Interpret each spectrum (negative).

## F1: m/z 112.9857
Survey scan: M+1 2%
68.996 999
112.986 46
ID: [M-H]- of C2HF3O2, probably Trifluoroacetic acid, O=C(O)C(F)(F)F. This scan alone may not settle the call. Confidence 0.76. tR 298 s. Collision energy 57.
Annotated peaks: 68.996 CF3- (CO2 lost); 112.986 C2F3O2- (precursor)
Ranked candidates for C2HF3O2 [M-H]-: Trifluoroacetic acid, O=C(O)C(F)(F)F (76%); something else (24%)

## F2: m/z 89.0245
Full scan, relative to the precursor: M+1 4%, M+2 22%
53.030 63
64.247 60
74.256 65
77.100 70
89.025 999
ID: Ion formula probably C3H5O3-. This scan alone may not settle the call. tR 301 s. Collision energy 57.

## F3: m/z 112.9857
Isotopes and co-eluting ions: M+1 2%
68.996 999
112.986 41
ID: [M-H]- of C2HF3O2, probably Trifluoroacetic acid, O=C(O)C(F)(F)F. This scan alone may not settle the call. Confidence 0.76. tR 303 s. Collision energy 57.
Annotated peaks: 68.996 CF3- (CO2 lost); 112.986 C2F3O2- (precursor)
Ranked candidates for C2HF3O2 [M-H]-: Trifluoroacetic acid, O=C(O)C(F)(F)F (76%); something else (24%)

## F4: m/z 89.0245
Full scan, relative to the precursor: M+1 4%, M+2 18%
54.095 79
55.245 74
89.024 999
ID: Ion formula probably C3H5O3-. This scan alone may not settle the call. tR 306 s. Collision energy 57.

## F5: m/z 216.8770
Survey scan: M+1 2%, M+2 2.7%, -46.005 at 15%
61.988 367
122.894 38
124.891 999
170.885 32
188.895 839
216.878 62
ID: Reads as inorganic or metal-containing ion. Confidence 0.80. tR 309 s. Collision energy 57.

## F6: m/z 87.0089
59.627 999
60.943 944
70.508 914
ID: Ion formula probably C3H3O3-. This scan alone may not settle the call. Some main peaks are unassigned, so the spectrum may be mixed. tR 313 s. Collision energy 57.

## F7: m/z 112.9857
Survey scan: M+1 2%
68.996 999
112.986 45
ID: [M-H]- of C2HF3O2, probably Trifluoroacetic acid, O=C(O)C(F)(F)F. This scan alone may not settle the call. Confidence 0.76. tR 314 s. Collision energy 57.
Annotated peaks: 68.996 CF3- (CO2 lost); 112.986 C2F3O2- (precursor)
Ranked candidates for C2HF3O2 [M-H]-: Trifluoroacetic acid, O=C(O)C(F)(F)F (76%); something else (24%)

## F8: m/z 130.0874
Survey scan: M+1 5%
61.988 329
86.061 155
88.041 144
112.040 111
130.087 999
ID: Ion formula C6H12NO2-; adduct and structure open. tR 316 s. Collision energy 57.

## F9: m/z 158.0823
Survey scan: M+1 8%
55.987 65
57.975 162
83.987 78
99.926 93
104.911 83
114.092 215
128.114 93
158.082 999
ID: Likely formula C7H13NO3 ([M-H]-, ion C7H12NO3-). tR 317 s. Collision energy 57.

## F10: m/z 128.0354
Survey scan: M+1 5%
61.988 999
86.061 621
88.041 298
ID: Ion formula probably C5H6NO3-. Confidence 0.81. tR 317 s. Collision energy 57.

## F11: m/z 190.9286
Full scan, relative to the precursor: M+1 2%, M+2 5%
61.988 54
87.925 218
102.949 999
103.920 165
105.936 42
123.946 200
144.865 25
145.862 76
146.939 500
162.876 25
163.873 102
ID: Reads as inorganic or metal-containing ion. Confidence 0.80. tR 318 s. Collision energy 57.

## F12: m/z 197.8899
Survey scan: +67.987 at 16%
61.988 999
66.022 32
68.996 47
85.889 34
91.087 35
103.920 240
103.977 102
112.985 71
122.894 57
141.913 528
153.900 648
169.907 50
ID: Reads as inorganic or metal-containing ion. Confidence 0.80. tR 321 s. Collision energy 57.

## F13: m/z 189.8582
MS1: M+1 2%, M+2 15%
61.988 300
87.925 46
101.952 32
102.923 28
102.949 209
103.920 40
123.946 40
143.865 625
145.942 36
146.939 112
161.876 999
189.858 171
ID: Reads as inorganic or metal-containing ion. Confidence 0.80. tR 323 s. Collision energy 57.

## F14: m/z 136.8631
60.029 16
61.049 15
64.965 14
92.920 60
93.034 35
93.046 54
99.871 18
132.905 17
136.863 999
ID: Not annotated. tR 324 s. Collision energy 57.

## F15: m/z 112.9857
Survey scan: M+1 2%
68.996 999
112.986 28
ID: [M-H]- of C2HF3O2, probably Trifluoroacetic acid, O=C(O)C(F)(F)F. Likely class: Carboxylic acids and derivatives. This scan alone may not settle the call. Confidence 0.76. tR 328 s. Collision energy 57.
Annotated peaks: 68.996 CF3- (CO2 lost); 112.986 C2F3O2- (precursor)
Ranked candidates for C2HF3O2 [M-H]-: Trifluoroacetic acid, O=C(O)C(F)(F)F (76%); something else (24%)

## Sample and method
Species named by the depositors: Eggerthella lenta
Mass spectrometer: Thermo Q Exactive HF hybrid Orbitrap
Run details: arg group: R; material: Bacterial culture supernatant; chromatography: HILIC; ACQUITY UPLC BEH Amide (150 x 2.1mm,1.7um)
Project: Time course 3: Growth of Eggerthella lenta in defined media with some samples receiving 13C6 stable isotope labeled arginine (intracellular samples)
